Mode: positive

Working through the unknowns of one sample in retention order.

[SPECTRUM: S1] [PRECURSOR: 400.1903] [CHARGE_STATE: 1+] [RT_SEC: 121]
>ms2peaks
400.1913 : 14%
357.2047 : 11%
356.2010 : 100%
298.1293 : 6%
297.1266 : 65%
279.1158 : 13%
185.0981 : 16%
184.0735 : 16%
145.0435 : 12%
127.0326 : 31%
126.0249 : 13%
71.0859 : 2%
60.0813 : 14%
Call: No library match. Tentative formulas, best first: C18H30N3O5S+ 0.13. Mass differences fit CO2 to 356.2010. Small ions: 60.0813 C3H10N+.

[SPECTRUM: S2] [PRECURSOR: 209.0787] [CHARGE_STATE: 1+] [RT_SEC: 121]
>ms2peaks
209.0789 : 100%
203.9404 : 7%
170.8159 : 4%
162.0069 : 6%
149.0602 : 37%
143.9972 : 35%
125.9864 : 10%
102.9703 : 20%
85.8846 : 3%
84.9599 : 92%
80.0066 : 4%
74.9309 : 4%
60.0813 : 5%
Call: Ion formula probably C9H14NaO4+. This ion alone may not settle the call.

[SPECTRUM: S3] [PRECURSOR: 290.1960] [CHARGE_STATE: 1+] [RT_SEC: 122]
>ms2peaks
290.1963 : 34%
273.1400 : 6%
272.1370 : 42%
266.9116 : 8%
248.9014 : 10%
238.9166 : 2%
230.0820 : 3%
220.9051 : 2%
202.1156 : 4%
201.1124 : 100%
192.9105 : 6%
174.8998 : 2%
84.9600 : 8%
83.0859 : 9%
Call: Ion formula C14H28NO5+; adduct and structure open. A better scan would help confirm this. Estimated probability 0.94.
Peak assignments: 290.1963 = C14H28NO5+ precursor; 201.1124 = C10H17O4+ loss of C4H11NO; 83.0859 = C6H11+

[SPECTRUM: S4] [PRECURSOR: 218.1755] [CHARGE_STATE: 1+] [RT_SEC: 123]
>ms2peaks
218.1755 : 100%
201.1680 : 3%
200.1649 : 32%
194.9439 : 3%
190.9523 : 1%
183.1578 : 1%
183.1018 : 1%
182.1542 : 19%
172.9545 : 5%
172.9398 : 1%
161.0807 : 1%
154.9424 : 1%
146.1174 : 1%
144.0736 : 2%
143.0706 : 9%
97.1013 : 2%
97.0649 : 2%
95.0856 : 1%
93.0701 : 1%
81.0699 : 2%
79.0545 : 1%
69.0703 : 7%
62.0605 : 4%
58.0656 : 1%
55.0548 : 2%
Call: [M+H]+ of C11H23NO3; best candidate, uncertain: 9-(2-hydroxyethylamino)nonanoic acid, O=C(O)CCCCCCCCNCCO. Estimated probability 0.51.
Peak assignments: 218.1755 = C11H24NO3+ precursor; 200.1649 = C11H22NO2+ loss of H2O; 182.1542 = C11H20NO+ loss of 2 H2O; 97.1013 = C7H13+; 97.0649 = C6H9O+; 81.0699 = C6H9+; 69.0703 = C5H9+; 62.0605 = C2H8NO+; 55.0548 = C4H7+
Structure candidates for C11H23NO3 [M+H]+, most likely first: 9-(2-hydroxyethylamino)nonanoic acid, O=C(O)CCCCCCCCNCCO (0.51); none of these (0.49)

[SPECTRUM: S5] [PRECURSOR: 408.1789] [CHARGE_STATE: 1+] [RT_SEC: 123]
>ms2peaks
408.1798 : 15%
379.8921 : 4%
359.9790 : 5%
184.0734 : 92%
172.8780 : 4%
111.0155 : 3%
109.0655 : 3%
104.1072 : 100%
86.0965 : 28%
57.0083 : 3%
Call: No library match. Tentative formulas, best first: C24H26NO5+ 0.18. Small ions: 104.1072 C5H14NO+, 86.0965 C5H12N+. Often a marker: 104.1072 (choline); isomers are possible.

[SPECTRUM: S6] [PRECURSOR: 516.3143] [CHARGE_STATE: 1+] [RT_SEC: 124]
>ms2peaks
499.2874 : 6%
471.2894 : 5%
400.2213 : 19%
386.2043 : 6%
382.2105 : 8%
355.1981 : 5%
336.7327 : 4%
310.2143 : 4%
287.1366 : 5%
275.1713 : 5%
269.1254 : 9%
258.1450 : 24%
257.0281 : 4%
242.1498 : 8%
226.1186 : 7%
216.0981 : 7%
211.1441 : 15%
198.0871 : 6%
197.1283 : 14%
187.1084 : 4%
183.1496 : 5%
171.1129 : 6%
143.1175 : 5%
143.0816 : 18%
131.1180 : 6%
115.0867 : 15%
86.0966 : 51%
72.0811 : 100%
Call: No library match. No formula scored well. Small ions: 143.0816 C6H11N2O2+, 131.1180 C6H15N2O+, 115.0867 C5H11N2O+, 86.0966 C5H12N+, 72.0811 C4H10N+. Often a marker: 86.0966 (leucine or isoleucine immonium); isomers are possible.

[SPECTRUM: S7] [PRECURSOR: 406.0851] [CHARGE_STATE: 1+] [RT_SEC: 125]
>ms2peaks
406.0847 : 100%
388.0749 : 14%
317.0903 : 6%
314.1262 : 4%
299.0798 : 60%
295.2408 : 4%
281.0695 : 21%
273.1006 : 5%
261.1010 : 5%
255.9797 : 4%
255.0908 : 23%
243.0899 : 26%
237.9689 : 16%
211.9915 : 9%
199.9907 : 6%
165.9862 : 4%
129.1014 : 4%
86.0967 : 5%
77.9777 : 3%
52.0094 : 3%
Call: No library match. No formula scored well. Mass differences fit H2O to 388.0749. Small ions: 86.0967 C5H12N+.

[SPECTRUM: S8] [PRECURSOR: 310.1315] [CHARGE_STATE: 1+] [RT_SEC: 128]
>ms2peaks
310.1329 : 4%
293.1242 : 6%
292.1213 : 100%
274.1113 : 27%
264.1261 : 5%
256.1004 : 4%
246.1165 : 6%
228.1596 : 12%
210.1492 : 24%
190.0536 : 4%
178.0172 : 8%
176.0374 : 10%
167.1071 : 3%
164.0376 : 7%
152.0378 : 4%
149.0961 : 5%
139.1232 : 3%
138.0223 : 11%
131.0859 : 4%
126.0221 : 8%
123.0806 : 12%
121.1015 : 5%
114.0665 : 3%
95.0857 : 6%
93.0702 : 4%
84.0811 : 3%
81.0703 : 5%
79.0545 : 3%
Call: Ion C12H24NO6S+, likely [M+H]+ of C12H23NO6S; structure open. Estimated probability 0.70.
Peak assignments: 310.1329 = C12H24NO6S+ precursor; 292.1213 = C12H22NO5S+ loss of H2O; 274.1113 = C12H20NO4S+ loss of 2 H2O; 264.1261 = C11H22NO4S+ loss of CH2O2; 256.1004 = C12H18NO3S+ loss of 3 H2O; 246.1165 = C11H20NO3S+ loss of CH2O2 + H2O; 228.1596 = C12H22NO3+ loss of H2O3S; 210.1492 = C12H20NO2+ loss of H4O4S; 190.0536 = C7H12NO3S+; 178.0172 = C5H8NO4S+; 176.0374 = C6H10NO3S+; 164.0376 = C5H10NO3S+; 152.0378 = C4H10NO3S+; 149.0961 = C10H13O+; 138.0223 = C3H8NO3S+; 126.0221 = C2H8NO3S+; 123.0806 = C8H11O+; 121.1015 = C9H13+; 95.0857 = C7H11+; 93.0702 = C7H9+; 81.0703 = C6H9+

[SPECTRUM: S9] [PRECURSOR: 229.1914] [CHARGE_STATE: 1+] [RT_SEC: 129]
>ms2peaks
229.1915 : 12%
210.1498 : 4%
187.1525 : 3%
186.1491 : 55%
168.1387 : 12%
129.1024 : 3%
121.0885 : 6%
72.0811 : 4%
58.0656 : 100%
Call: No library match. Tentative formulas, best first: C12H25N2O2+ 0.73. The first would be C12H24N2O2 as [M+H]+. Under C12H25N2O2+: peaks explained: 186.1491 C10H20NO2+, 168.1387 C10H18NO+, 58.0656 C3H8N+.

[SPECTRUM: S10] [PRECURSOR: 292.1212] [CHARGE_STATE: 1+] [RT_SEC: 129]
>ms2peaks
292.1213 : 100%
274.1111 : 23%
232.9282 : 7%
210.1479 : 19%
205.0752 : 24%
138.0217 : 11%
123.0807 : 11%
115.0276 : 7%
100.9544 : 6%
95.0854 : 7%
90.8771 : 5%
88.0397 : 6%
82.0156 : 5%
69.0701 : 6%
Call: Ion formula C12H22NO5S+; adduct and structure open. This ion alone may not settle the call. Estimated probability 0.94.
Peak assignments: 292.1213 = C12H22NO5S+ precursor; 274.1111 = C12H20NO4S+ loss of H2O; 210.1479 = C12H20NO2+ loss of H2O3S; 138.0217 = C3H8NO3S+; 123.0807 = C8H11O+; 95.0854 = C7H11+; 88.0397 = C3H6NO2+; 69.0701 = C5H9+

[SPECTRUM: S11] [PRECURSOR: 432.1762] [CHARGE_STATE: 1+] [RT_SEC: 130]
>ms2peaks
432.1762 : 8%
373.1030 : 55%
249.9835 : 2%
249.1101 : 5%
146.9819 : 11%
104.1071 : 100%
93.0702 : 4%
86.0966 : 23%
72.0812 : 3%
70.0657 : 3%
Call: Tentatively the lipid LPC 9:2;O (C17H32NO8P, [M+Na]+). Estimated probability 0.65.
Peak assignments: 432.1762 = C17H32NNaO8P+ precursor; 373.1030 = C14H23NaO8P+ loss of C3H9N; 249.1101 = C12H18NaO4+; 146.9819 = C2H5NaO4P+; 104.1071 = C5H14NO+; 86.0966 = C5H12N+

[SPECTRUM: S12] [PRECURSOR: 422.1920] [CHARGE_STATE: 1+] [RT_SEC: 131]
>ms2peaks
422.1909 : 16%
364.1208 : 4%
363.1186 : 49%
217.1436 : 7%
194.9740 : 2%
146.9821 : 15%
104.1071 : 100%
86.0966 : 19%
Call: Tentatively the lipid LPC 8:0;O (C16H34NO8P, [M+Na]+). Estimated probability 0.82.
Peak assignments: 422.1909 = C16H34NNaO8P+ precursor; 363.1186 = C13H25NaO8P+ loss of C3H9N; 217.1436 = C11H21O4+; 146.9821 = C2H5NaO4P+; 104.1071 = C5H14NO+; 86.0966 = C5H12N+

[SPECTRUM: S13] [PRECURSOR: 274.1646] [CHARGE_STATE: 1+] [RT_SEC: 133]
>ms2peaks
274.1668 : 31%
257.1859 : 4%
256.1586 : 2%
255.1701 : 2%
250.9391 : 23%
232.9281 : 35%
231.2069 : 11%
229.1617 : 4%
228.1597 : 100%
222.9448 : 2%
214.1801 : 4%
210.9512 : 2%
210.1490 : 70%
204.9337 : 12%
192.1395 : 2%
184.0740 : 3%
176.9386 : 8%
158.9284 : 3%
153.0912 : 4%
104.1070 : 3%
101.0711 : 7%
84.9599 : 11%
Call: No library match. No formula scored well. Mass differences fit CH2O2 to 228.1597, CH2O2 + H2O to 210.1490. Small ions: 101.0711 C4H9N2O+.

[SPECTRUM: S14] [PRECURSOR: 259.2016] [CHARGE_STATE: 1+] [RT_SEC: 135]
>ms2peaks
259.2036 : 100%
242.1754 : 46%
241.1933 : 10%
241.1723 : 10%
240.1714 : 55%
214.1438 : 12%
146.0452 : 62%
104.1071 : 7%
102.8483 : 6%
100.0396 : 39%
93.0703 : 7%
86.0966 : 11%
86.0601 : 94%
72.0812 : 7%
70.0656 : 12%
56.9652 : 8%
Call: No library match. No formula scored well. Mass differences fit NH3 to 242.1754, C2H7N to 214.1438. Small ions: 104.1071 C5H14NO+, 100.0396 C4H6NO2+, 86.0966 C5H12N+, 86.0601 C4H8NO+, 72.0812 C4H10N+, 70.0656 C4H8N+.

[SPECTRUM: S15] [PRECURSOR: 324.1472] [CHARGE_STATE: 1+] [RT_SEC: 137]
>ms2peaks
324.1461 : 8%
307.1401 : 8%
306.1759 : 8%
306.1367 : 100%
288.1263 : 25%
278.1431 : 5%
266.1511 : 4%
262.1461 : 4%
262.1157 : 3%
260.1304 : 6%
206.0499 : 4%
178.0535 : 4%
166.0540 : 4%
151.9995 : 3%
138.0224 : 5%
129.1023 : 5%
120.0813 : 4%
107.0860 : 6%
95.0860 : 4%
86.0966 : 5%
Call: Ion formula probably C16H23ClN3O2+. Estimated probability 0.74.
Peak assignments: 324.1461 = C16H23ClN3O2+ precursor; 306.1367 = C16H21ClN3O+ loss of H2O; 288.1263 = C16H19ClN3+ loss of 2 H2O; 278.1431 = C15H21ClN3+ loss of CH2O2; 129.1023 = C6H13N2O+; 107.0860 = C8H11+; 86.0966 = C5H12N+
